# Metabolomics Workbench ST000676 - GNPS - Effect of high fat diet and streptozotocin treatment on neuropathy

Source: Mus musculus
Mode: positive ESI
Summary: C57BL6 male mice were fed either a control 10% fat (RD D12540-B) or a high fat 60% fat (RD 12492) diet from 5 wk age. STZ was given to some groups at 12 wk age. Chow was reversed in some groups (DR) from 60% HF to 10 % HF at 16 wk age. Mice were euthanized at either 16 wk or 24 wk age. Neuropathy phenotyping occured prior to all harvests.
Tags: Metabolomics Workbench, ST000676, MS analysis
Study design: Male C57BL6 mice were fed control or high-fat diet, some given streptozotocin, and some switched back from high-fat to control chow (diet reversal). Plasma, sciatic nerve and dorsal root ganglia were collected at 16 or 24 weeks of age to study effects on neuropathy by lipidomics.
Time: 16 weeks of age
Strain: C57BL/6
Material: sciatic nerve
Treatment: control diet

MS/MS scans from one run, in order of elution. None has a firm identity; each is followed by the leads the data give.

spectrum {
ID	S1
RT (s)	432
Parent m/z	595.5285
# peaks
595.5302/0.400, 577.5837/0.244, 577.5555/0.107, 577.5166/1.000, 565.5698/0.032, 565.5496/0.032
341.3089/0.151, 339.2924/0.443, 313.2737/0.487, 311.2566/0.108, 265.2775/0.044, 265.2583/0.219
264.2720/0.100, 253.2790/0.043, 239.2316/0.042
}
Ion C37H71O5+, likely [M+H]+ of C37H70O5; structure open. Likely class: Glycerolipids. A better scan would help confirm this. Confidence 0.93.
Assigned peaks: 311.2566: C19H35O3+ | 313.2737: C19H37O3+ | 577.5166: C37H69O4+ loss of H2O | 595.5302: C37H71O5+ (precursor)

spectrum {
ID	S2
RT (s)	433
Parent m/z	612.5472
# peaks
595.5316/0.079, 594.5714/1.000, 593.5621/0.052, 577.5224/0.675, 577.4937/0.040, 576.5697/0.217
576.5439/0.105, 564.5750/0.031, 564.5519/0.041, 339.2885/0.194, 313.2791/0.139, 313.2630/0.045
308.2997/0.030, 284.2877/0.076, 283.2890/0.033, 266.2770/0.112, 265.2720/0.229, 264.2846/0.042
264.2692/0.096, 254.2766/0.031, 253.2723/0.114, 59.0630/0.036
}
Likely inorganic or metal-containing ion. Confidence 0.80.

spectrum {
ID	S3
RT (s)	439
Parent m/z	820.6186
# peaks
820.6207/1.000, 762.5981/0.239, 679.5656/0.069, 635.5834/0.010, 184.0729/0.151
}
Best ion formula, uncertain: C48H87NO7P+.

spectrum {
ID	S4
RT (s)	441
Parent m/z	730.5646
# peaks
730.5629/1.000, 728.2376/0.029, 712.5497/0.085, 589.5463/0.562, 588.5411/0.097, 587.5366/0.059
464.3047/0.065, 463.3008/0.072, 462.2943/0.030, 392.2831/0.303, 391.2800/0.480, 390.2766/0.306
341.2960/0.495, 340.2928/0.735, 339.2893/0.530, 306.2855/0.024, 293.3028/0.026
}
Best ion formula, uncertain: C41H79NO7P+. The selected precursor is its M+2 isotope peak. Confidence 0.81.

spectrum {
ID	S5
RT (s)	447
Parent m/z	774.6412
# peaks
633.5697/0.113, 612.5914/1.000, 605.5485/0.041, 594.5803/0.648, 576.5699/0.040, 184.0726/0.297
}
Probably HexCer 38:0;O3, C44H87NO9, as [M+H]+. Confidence 0.74.
Assigned peaks: 184.0726: C9H12O4+• | 576.5699: C38H74NO2+ loss of C6H14O7 | 594.5803: C38H76NO3+ loss of C6H12O6 | 612.5914: C38H78NO4+ loss of C6H10O5 | 633.5697: C37H77O7+ loss of C7H11NO2

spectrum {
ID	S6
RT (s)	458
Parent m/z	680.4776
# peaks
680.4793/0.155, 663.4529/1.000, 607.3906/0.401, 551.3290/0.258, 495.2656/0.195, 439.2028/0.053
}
[M+NH4]+ of C42H63O4P; best candidate, uncertain: Tris(2,4-di-tert-butylphenyl)phosphate, CC(C)(C)c1ccc(OP(=O)(Oc2ccc(C(C)(C)C)cc2C(C)(C)C)Oc2ccc(C(C)(C)C)cc2C(C)(C)C)c(C(C)(C)C)c1. Confidence 0.61.
Assigned peaks: 439.2028: C26H32O4P+ | 495.2656: C30H40O4P+ loss of C12H27N | 551.3290: C34H48O4P+ loss of C8H19N | 607.3906: C38H56O4P+ loss of C4H11N | 663.4529: C42H64O4P+ loss of NH3 | 680.4793: C42H67NO4P+ (precursor)
Chance of each structure for C42H63O4P [M+NH4]+: Tris(2,4-di-tert-butylphenyl)phosphate, CC(C)(C)c1ccc(OP(=O)(Oc2ccc(C(C)(C)C)cc2C(C)(C)C)Oc2ccc(C(C)(C)C)cc2C(C)(C)C)c(C(C)(C)C)c1 (61%) | tris(3,5-ditert-butylphenyl) phosphate, CC(C)(C)c1cc(OP(=O)(Oc2cc(C(C)(C)C)cc(C(C)(C)C)c2)Oc2cc(C(C)(C)C)cc(C(C)(C)C)c2)cc(C(C)(C)C)c1 (4%) | none of these (35%)

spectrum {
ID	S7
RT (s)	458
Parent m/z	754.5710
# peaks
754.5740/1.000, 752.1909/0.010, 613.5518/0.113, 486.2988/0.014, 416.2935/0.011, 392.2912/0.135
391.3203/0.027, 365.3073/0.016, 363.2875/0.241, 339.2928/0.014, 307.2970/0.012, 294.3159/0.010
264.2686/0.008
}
A weak lead: PE O-38:4, C43H80NO7P, [M+H]+. Confidence 0.59.
Assigned peaks: 294.3159: C20H40N+ | 307.2970: C21H39O+ | 363.2875: C23H39O3+ | 391.3203: C25H43O3+ | 416.2935: C22H43NO4P+ | 486.2988: C25H45NO6P+ | 613.5518: C41H73O3+ loss of C2H8NO4P | 754.5740: C43H81NO7P+ (precursor)

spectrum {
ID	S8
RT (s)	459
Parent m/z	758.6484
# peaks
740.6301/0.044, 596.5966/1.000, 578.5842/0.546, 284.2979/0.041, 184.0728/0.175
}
Probably HexCer 38:0;O2, C44H87NO8, as [M+H]+. Confidence 0.85.
Assigned peaks: 184.0728: C9H12O4+• | 578.5842: C38H76NO2+ loss of C6H12O6 | 596.5966: C38H78NO3+ loss of C6H10O5

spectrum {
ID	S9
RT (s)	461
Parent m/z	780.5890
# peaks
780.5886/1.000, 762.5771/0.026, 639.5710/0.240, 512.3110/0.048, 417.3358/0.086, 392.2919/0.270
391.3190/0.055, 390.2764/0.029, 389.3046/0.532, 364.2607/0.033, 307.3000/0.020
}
A weak lead: PE O-40:5, C45H82NO7P, [M+H]+. Confidence 0.52.
Assigned peaks: 389.3046: C25H41O3+ | 391.3190: C25H43O3+ | 417.3358: C27H45O3+ | 512.3110: C27H47NO6P+ | 639.5710: C43H75O3+ loss of C2H8NO4P | 762.5771: C45H81NO6P+ loss of H2O | 780.5886: C45H83NO7P+ (precursor)

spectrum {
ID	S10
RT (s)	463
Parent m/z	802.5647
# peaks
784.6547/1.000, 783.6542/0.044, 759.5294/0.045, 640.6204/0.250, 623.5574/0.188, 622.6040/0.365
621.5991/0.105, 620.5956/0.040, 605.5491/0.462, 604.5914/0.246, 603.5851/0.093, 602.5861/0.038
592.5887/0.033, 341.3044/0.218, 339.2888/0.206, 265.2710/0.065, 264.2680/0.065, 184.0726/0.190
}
Best ion formula, uncertain: C45H82NNaO7P+. Another ion of the same compound would help confirm this.

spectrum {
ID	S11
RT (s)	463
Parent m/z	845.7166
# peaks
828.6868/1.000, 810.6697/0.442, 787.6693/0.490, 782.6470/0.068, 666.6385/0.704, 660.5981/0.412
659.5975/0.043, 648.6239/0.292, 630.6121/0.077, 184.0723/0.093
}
Probably HexCer 42:1;O3, C48H93NO9, as [M+NH4]+. A better scan would help confirm this. Confidence 0.86.
Assigned peaks: 648.6239: C42H82NO3+ loss of C6H15NO6 | 666.6385: C42H84NO4+ loss of C6H13NO5 | 782.6470: C46H88NO8+ loss of C2H9NO | 828.6868: C48H94NO9+ loss of NH3

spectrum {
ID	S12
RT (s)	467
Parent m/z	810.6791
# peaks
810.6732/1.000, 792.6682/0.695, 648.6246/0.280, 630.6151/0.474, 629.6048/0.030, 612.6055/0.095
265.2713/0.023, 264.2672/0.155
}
A weak lead: HexCer 42:2;O2, C48H91NO8, [M+H]+. Confidence 0.55.
Assigned peaks: 264.2672: C18H34N+ | 612.6055: C42H78NO+ loss of C6H14O7 | 630.6151: C42H80NO2+ loss of C6H12O6 | 648.6246: C42H82NO3+ loss of C6H10O5 | 792.6682: C48H90NO7+ loss of H2O | 810.6732: C48H92NO8+ (precursor)

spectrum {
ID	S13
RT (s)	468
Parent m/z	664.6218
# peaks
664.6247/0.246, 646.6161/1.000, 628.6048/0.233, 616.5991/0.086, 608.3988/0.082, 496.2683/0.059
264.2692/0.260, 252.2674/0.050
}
A weak lead: Cer 42:2;O3, C42H81NO4, [M+H]+. Confidence 0.63.
Assigned peaks: 252.2674: C17H34N+ | 264.2692: C18H34N+ | 616.5991: C41H78NO2+ loss of CH4O2 | 628.6048: C42H78NO2+ loss of 2 H2O | 646.6161: C42H80NO3+ loss of H2O | 664.6247: C42H82NO4+ (precursor)

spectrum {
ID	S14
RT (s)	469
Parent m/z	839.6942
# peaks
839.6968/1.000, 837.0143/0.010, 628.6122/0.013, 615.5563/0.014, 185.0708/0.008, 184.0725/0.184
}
Best ion formula, uncertain: C49H96N2O6P+. Confidence 0.67.
Assigned peaks: 184.0725: C5H15NO4P+ | 185.0708: C11H9N2O+ | 839.6968: C49H96N2O6P+ (precursor)

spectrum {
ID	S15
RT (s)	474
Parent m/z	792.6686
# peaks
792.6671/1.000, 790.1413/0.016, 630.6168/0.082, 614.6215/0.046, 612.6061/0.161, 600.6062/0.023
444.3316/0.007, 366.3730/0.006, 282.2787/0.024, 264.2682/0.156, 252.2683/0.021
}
Best ion formula, uncertain: C48H90NO7+. Confidence 0.81.
Assigned peaks: 252.2683: C17H34N+ | 264.2682: C18H34N+ | 282.2787: C18H36NO+ | 444.3316: C24H46NO6+ | 600.6062: C41H78NO+ loss of C7H12O6 | 612.6061: C42H78NO+ loss of C6H12O6 | 614.6215: C42H80NO+ loss of C6H10O6 | 630.6168: C42H80NO2+ loss of C6H10O5 | 792.6671: C48H90NO7+ (precursor)

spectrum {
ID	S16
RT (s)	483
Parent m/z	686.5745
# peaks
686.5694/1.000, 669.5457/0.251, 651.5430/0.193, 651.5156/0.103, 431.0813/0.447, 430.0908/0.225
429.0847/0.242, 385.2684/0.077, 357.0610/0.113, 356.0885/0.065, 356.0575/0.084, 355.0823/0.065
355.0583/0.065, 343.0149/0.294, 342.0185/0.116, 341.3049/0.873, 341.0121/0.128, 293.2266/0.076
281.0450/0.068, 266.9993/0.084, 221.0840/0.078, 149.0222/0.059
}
Best ion formula, uncertain: C43H76NO5+.

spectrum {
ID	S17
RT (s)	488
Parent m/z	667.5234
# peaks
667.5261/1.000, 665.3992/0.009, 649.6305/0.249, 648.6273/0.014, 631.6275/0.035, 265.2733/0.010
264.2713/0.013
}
Ion formula C41H72NaO5+; adduct and structure open. Another ion of the same compound would help confirm this.

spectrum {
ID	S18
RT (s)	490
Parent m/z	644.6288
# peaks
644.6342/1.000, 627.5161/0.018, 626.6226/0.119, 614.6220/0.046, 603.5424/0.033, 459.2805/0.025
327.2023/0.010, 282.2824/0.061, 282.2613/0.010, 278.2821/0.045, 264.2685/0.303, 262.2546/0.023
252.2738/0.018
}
Candidate ion formulas, none certain: C43H82NO2+ 0.23.

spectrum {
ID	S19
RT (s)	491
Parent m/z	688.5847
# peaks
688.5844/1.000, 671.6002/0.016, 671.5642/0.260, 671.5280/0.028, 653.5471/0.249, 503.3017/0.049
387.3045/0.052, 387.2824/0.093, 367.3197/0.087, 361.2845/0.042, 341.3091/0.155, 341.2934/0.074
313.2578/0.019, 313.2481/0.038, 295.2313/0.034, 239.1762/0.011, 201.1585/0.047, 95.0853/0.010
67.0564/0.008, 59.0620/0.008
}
Ion formula C43H78NO5+; adduct and structure open. A better scan would help confirm this. Confidence 0.96.
Assigned peaks: 341.3091: C24H39N+• | 367.3197: C23H43O3+ | 653.5471: C43H73O4+ loss of H2O + NH3 | 671.5642: C43H75O5+ loss of NH3 | 688.5844: C43H78NO5+ (precursor)

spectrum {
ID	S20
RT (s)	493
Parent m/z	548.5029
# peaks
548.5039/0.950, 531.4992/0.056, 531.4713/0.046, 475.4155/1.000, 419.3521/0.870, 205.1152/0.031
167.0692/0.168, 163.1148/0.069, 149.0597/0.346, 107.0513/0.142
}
Likely Irganox 1076, CCCCCCCCCCCCCCCCCCOC(=O)CCc1cc(C(C)(C)C)c(O)c(C(C)(C)C)c1 or a close isomer (C35H62O3, [M+NH4]+). Confidence 0.77.
Assigned peaks: 149.0597: C9H9O2+ | 167.0692: C9H11O3+ | 419.3521: C27H47O3+ loss of C8H19N | 475.4155: C31H55O3+ loss of C4H11N | 548.5039: C35H66NO3+ (precursor)
Chance of each structure for C35H62O3 [M+NH4]+: Irganox 1076, CCCCCCCCCCCCCCCCCCOC(=O)CCc1cc(C(C)(C)C)c(O)c(C(C)(C)C)c1 (77%) | octadecyl 3-(2,3-ditert-butyl-4-hydroxyphenyl)propanoate, CCCCCCCCCCCCCCCCCCOC(=O)CCc1ccc(O)c(C(C)(C)C)c1C(C)(C)C (3%) | none of these (20%)

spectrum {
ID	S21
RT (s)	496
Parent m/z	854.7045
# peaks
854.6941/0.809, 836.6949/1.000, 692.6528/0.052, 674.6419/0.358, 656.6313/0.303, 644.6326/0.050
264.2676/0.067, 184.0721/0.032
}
A weak lead: HexCer 44:2;O3, C50H95NO9, [M+H]+. Confidence 0.51.
Assigned peaks: 264.2676: C18H34N+ | 644.6326: C43H82NO2+ | 656.6313: C44H82NO2+ loss of C6H14O7 | 674.6419: C44H84NO3+ loss of C6H12O6 | 692.6528: C44H86NO4+ loss of C6H10O5 | 836.6949: C50H94NO8+ loss of H2O

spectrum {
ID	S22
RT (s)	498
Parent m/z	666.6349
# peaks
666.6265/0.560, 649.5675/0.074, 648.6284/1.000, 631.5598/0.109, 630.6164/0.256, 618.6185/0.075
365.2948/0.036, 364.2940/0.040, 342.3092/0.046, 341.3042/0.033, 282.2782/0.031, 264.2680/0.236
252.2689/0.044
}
Neutral losses: 2 H2O to 630.6164. Candidate ion formulas, none certain: C42H84NO4+ 0.19. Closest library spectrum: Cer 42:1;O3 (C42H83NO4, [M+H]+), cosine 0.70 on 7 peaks; too weak to name it.
